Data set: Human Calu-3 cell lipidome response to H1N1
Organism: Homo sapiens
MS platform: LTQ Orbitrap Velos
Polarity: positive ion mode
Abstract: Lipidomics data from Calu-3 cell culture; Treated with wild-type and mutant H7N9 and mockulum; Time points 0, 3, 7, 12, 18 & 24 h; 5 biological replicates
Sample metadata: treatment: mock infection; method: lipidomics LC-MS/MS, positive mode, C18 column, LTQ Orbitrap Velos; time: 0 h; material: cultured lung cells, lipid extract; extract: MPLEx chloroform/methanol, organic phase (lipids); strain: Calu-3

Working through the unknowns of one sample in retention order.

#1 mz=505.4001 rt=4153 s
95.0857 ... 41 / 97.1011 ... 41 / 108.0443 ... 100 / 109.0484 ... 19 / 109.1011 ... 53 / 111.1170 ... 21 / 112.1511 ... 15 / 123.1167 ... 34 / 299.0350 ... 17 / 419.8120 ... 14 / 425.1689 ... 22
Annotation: Tentative formulas, best first: C30H53N2O4+ (score 0.69, explains 66%). If right, neutral C30H52N2O4, [M+H]+. Assuming C30H53N2O4+: fragment formulas: 123.1167 C9H15+, 111.1170 C8H15+, 109.1011 C8H13+, 108.0443 C6H6NO+, 97.1011 C7H13+, 95.0857 C7H11+.

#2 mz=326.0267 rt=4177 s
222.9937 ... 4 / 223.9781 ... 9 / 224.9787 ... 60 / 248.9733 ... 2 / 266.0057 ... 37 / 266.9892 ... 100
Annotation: Neutral losses: C2H4O2 to 266.0057. Tentative formulas, best first: C12H12N3O4S2+ (score 0.85, explains 87%). If right, neutral C12H11N3O4S2, [M+H]+. Assuming C12H12N3O4S2+: fragment formulas: 266.9892 C10H7N2O3S2+, 266.0057 C10H8N3O2S2+, 224.9787 C8H5N2O2S2+.

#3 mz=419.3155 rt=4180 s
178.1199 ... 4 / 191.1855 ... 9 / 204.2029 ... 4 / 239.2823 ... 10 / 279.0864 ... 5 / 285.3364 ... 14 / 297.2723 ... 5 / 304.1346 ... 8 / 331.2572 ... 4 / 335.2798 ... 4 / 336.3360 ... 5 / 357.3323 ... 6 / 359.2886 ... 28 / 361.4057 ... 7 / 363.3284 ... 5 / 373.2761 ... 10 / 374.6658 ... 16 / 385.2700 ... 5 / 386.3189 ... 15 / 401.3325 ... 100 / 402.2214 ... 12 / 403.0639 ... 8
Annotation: Ion formula C26H43O4+; adduct and structure open. This scan alone may not settle the call.

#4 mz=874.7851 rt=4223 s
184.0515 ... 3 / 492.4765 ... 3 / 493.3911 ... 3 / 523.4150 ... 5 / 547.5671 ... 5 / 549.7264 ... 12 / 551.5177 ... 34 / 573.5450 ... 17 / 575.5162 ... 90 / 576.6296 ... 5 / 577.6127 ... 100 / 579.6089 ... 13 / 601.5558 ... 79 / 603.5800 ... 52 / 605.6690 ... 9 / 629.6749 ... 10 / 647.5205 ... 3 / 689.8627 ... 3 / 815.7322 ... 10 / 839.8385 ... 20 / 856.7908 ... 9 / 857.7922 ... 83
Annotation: Best ion formula, uncertain: C55H104NO6+.

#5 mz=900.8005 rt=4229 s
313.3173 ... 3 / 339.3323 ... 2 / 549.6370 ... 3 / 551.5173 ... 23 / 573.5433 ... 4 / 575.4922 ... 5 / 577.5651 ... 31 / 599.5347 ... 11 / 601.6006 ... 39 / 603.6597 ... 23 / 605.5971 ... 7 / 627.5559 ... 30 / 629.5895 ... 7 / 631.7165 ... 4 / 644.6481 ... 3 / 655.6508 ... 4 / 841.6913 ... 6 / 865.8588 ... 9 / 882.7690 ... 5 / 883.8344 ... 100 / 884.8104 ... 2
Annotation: Best ion formula, uncertain: C57H106NO6+.

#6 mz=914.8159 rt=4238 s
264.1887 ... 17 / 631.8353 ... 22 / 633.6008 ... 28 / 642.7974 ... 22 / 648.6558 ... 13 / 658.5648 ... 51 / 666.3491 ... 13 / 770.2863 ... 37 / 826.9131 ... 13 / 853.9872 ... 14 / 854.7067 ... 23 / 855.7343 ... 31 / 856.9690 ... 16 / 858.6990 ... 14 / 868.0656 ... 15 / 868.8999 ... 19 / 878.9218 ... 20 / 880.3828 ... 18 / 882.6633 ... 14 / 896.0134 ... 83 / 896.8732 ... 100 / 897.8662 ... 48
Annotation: Best ion formula, uncertain: C58H108NO6+.

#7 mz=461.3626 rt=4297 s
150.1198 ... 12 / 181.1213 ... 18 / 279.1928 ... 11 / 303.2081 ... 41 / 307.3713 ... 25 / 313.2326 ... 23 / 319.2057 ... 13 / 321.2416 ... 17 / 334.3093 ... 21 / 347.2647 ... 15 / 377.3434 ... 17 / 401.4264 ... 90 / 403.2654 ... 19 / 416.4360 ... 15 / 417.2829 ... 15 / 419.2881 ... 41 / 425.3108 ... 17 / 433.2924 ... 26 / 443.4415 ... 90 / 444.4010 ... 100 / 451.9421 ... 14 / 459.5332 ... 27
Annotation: Best ion formula, uncertain: C29H49O4+.

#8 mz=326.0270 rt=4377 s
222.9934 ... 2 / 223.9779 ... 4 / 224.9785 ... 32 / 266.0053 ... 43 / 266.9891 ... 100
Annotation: Neutral losses: C2H4O2 to 266.0053. Tentative formulas, best first: C12H12N3O4S2+ (score 0.23, explains 89%).

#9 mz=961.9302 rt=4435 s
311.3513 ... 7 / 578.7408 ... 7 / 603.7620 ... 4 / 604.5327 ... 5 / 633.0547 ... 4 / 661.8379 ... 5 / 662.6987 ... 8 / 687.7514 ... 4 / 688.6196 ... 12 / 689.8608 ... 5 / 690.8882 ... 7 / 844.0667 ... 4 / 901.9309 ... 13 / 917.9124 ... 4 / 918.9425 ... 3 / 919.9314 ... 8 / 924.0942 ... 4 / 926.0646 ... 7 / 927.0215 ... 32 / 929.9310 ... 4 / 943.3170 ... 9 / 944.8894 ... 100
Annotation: Best ion formula, uncertain: C62H122NO5+. The selected precursor is its M+1 isotope peak.

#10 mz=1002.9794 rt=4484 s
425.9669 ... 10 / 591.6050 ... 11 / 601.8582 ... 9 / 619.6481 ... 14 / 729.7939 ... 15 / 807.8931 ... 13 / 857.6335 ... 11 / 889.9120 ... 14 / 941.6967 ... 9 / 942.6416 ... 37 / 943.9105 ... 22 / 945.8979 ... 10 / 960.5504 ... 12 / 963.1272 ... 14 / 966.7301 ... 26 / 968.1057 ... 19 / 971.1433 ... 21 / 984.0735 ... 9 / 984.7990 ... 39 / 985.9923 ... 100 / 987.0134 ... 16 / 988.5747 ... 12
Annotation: Best ion formula, uncertain: C65H128NO5+.

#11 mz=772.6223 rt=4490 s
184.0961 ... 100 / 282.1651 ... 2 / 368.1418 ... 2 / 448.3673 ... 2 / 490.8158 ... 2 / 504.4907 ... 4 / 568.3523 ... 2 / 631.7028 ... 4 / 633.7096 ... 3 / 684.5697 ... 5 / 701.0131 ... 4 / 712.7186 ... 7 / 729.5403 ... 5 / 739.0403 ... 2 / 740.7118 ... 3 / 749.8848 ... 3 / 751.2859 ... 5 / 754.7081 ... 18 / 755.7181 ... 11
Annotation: A weak lead: PC 36:0, C44H88NO8P, [M+H-H2O]+.
Assigned peaks: 184.0961 C9H14NO3+ | 684.5697 C40H79NO5P+ loss of C4H8O2

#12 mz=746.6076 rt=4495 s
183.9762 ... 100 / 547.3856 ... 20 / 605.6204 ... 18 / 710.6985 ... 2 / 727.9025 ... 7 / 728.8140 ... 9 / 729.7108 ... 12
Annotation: Tentative formulas, best first: C42H85NO7P+ (score 0.15, explains 37%).

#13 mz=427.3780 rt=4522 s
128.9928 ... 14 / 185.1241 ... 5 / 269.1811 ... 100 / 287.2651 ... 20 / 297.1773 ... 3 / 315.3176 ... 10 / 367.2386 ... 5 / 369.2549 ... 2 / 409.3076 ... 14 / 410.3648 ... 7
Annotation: Ion formula C26H51O4+; adduct and structure open. This scan alone may not settle the call. Much of the strong signal is not assigned to this ion.

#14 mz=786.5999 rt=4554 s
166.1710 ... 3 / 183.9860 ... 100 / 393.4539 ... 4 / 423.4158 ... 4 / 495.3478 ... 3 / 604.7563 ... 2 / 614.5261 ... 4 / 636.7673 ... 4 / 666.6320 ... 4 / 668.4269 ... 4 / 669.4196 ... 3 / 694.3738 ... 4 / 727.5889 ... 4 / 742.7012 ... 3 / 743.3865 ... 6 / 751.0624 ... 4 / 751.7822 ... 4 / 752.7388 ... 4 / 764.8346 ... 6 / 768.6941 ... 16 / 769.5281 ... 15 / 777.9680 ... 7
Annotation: Best ion formula, uncertain: C44H85NO8P+.

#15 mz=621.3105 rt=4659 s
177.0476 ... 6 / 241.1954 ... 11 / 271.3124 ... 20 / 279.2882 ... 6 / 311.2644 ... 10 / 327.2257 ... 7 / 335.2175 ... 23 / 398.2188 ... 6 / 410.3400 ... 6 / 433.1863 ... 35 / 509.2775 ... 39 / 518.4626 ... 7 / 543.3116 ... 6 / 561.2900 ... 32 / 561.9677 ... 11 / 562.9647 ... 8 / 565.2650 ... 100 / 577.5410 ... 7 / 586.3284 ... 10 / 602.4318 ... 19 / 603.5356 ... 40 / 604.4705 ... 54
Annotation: Ion formula C33H51O7P2+; adduct and structure open. This scan alone may not settle the call.
